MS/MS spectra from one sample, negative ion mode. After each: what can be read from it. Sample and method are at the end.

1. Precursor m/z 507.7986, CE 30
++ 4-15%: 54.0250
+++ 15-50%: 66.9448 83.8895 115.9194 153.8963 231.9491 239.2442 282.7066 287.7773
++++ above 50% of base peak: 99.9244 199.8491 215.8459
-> Reads as inorganic or metal-containing ion. RT 15.0 min.

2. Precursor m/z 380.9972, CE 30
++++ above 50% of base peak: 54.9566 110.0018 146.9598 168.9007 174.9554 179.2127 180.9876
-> Reads as inorganic or metal-containing ion. RT 15.2 min.

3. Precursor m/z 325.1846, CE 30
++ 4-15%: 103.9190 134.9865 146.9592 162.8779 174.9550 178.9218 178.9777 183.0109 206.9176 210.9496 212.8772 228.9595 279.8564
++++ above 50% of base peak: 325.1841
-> Ion formula probably C18H29O3S-. RT 15.4 min.

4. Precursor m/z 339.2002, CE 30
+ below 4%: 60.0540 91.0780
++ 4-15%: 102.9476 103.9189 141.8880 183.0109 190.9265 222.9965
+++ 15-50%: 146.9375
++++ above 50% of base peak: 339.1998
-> Ion formula probably C19H31O3S-. RT 14.8 min.

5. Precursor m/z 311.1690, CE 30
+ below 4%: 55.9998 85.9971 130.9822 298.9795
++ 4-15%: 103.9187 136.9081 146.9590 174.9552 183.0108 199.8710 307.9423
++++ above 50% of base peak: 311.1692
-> Ion formula probably C17H27O3S-. This spectrum alone may not be enough to confirm it. RT 15.1 min.

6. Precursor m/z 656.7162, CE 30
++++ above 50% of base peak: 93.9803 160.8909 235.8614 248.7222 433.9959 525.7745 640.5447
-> Reads as inorganic or metal-containing ion. RT 15.0 min.

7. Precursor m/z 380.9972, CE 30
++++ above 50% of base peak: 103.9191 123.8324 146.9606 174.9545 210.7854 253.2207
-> Reads as inorganic or metal-containing ion. RT 14.6 min.

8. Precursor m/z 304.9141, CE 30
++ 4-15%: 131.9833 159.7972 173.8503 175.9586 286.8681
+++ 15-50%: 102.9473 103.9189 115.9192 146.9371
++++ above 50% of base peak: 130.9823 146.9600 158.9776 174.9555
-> Reads as inorganic or metal-containing ion. RT 15.0 min.

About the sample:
Source given for the study: Reticulitermes speratus
Acquired on: Q Exactive
Run details: isolate: QF_MT552; organism: Reticulitermes speratus; tissue: Queen food
